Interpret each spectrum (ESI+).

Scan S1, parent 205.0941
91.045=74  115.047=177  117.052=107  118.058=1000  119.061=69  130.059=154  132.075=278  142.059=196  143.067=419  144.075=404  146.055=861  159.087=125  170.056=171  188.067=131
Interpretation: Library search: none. No formula scored well. Losses from the precursor: NH3 to 188.067. Elutes at 2.7 min.

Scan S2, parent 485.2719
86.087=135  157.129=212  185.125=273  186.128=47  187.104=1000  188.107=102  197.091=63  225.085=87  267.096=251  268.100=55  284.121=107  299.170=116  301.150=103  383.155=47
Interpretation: C21H37N6O7+; most likely C21H36N6O7 as [M+H]+. No structure assigned. Elutes at 3.1 min.

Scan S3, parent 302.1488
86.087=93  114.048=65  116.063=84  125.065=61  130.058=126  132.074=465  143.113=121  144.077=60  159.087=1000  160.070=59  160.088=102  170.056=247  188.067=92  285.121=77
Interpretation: Ion formula probably C16H20N3O3+. A better scan would help confirm this. Much of the strong signal is not assigned to this ion. Elutes at 3.8 min.

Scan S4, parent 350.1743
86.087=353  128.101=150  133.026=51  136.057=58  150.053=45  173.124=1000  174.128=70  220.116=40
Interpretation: C14H28N3O5S+; most likely C14H27N3O5S as [M+H]+. No structure assigned. Class: Carboxylic acids and derivatives. A better scan would help confirm this. Elutes at 3.5 min.
Peak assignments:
  m/z 220.116 C13H18NS+
Candidates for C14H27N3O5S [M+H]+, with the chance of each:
  Ser-Ile-Met, CCC(C)C(NC(=O)C(N)CO)C(=O)NC(CCSC)C(=O)O: 10%
  Ser-Leu-Met, CSCCC(NC(=O)C(CC(C)C)NC(=O)C(N)CO)C(=O)O: 6%
  none of these: 84%

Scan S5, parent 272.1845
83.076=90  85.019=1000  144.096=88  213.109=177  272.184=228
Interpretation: Ion formula probably C14H26NO4+. A better scan would help confirm this. Much of the strong signal is not assigned to this ion. Elutes at 4.0 min.

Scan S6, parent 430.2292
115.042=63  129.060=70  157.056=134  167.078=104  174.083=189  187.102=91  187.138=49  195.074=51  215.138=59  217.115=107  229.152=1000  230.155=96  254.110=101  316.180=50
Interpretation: C18H32N5O7+; most likely C18H31N5O7 as [M+H]+. No structure assigned. Elutes at 3.3 min.
Peak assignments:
  m/z 215.138 C10H19N2O3+
  m/z 254.110 C6H16N5O6+

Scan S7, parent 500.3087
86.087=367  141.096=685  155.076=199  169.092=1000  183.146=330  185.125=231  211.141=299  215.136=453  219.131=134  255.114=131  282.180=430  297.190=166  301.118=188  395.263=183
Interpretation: Ion formula C23H42N5O7+; adduct and structure open. A better scan would help confirm this. Elutes at 3.7 min.

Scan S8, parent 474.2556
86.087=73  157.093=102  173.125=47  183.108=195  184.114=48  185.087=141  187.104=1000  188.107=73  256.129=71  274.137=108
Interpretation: C20H36N5O8+; most likely C20H35N5O8 as [M+H]+. No structure assigned. Elutes at 3.1 min.

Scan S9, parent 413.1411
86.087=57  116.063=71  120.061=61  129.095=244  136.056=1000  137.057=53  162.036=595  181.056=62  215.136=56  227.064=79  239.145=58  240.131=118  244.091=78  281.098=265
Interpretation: Ion formula C15H21N6O8+; adduct and structure open. A better scan would help confirm this. Much of the strong signal is not assigned to this ion. Elutes at 3.4 min.

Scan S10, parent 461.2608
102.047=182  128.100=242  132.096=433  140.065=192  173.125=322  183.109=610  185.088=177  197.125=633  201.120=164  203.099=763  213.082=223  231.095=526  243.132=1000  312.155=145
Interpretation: Ion formula C20H37N4O8+; adduct and structure open. A better scan would help confirm this. Elutes at 3.5 min.

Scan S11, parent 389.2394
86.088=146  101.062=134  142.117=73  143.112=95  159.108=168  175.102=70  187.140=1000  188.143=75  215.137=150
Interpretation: Ion formula C17H33N4O6+; adduct and structure open. A better scan would help confirm this. Much of the strong signal is not assigned to this ion. Elutes at 3.4 min.

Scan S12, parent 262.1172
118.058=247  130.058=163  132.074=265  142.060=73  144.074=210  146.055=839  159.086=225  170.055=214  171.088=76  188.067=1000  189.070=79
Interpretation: Ion formula probably C13H16N3O3+. A better scan would help confirm this. Much of the strong signal is not assigned to this ion. Elutes at 3.4 min.

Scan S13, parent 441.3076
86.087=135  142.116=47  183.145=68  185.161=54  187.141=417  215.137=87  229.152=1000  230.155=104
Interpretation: Ion formula C22H41N4O5+; adduct and structure open. A better scan would help confirm this. Much of the strong signal is not assigned to this ion. Elutes at 4.0 min.

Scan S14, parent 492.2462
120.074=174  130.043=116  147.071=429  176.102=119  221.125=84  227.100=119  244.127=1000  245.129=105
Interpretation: Ion formula probably C23H34N5O7+. A better scan would help confirm this. Elutes at 3.1 min.

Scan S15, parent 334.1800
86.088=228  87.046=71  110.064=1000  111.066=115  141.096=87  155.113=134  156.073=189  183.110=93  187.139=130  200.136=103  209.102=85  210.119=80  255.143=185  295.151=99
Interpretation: Ion formula C14H28N3O4S+; adduct and structure open. A better scan would help confirm this. Elutes at 3.4 min.

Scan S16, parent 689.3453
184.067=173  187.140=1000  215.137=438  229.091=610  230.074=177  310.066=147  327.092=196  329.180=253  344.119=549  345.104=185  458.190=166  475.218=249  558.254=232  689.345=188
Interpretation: C28H49N8O12+; most likely C28H48N8O12 as [M+H]+. No structure assigned. Elutes at 3.6 min.
Peak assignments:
  m/z 458.190 C18H28N5O9+
  m/z 475.218 C22H35O11+
  m/z 689.345 C28H49N8O12+ (precursor)

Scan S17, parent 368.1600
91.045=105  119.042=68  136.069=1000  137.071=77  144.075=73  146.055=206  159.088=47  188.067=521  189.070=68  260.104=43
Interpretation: Ion formula probably C20H22N3O4+. Much of the strong signal is not assigned to this ion. Elutes at 3.8 min.

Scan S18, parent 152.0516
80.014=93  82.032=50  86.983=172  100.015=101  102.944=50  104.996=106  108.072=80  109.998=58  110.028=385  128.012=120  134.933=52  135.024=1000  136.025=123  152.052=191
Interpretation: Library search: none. No formula scored well. Losses from the precursor: NH3 to 135.024. Elutes at 1.1 min.

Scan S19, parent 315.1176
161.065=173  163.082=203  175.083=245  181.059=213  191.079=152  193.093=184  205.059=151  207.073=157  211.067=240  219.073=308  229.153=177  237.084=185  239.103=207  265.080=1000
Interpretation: Ion formula probably C13H19N2O7+. A better scan would help confirm this. Elutes at 3.2 min.

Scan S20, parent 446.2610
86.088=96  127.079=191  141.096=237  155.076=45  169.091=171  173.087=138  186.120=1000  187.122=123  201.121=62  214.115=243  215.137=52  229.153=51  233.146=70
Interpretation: Ion formula C19H36N5O7+; adduct and structure open. A better scan would help confirm this. Elutes at 3.3 min.

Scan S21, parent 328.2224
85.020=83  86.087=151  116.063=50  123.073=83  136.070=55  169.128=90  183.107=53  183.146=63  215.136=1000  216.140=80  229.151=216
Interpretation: Ion formula C16H30N3O4+; adduct and structure open. A better scan would help confirm this. Much of the strong signal is not assigned to this ion. Elutes at 3.7 min.

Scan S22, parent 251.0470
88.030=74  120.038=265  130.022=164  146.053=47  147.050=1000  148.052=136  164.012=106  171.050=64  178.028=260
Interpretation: Ion formula probably C11H11N2O3S+. A better scan would help confirm this. Much of the strong signal is not assigned to this ion. Elutes at 3.4 min.

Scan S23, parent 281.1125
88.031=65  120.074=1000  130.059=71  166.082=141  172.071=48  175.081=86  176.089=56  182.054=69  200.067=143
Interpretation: Ion formula C13H17N2O5+; adduct and structure open. A better scan would help confirm this. Much of the strong signal is not assigned to this ion. Elutes at 2.8 min.

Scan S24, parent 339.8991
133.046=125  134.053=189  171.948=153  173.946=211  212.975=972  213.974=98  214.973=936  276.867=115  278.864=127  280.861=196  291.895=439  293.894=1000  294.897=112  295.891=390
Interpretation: Reads as inorganic or metal-containing ion. Elutes at 3.3 min.

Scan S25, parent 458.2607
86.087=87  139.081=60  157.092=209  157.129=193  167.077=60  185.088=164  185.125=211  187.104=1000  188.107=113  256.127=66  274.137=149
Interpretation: Ion formula C20H36N5O7+; adduct and structure open. A better scan would help confirm this. Elutes at 3.2 min.

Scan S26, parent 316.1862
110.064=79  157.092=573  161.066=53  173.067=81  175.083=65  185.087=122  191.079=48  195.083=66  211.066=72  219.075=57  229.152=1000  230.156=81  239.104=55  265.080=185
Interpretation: Ion formula C14H26N3O5+; adduct and structure open. A better scan would help confirm this. Much of the strong signal is not assigned to this ion. Elutes at 3.2 min.

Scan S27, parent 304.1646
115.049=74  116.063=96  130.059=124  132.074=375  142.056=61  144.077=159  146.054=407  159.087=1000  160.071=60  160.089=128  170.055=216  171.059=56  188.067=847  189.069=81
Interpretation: Ion formula probably C16H22N3O3+. Much of the strong signal is not assigned to this ion. Elutes at 3.7 min.

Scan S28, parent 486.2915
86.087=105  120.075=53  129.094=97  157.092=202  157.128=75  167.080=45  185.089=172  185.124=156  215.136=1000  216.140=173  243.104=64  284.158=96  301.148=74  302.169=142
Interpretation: Ion formula probably C22H40N5O7+. This ion alone may not settle the call. Elutes at 3.6 min.

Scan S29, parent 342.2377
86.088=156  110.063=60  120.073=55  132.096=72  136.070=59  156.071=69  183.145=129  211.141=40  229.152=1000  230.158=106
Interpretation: Ion formula C17H32N3O4+; adduct and structure open. A better scan would help confirm this. Much of the strong signal is not assigned to this ion. Elutes at 3.9 min.

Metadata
Organism: Kyphosus vaigiensis
MS platform: maXis
Preparation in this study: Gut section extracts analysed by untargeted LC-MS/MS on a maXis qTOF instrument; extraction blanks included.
Material: gut (foregut or midgut)
Treatment: Gracilaria diet
Setting: farmed
Title: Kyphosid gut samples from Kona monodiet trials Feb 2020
Keywords: fish, seaweed, digestion, metabolomics
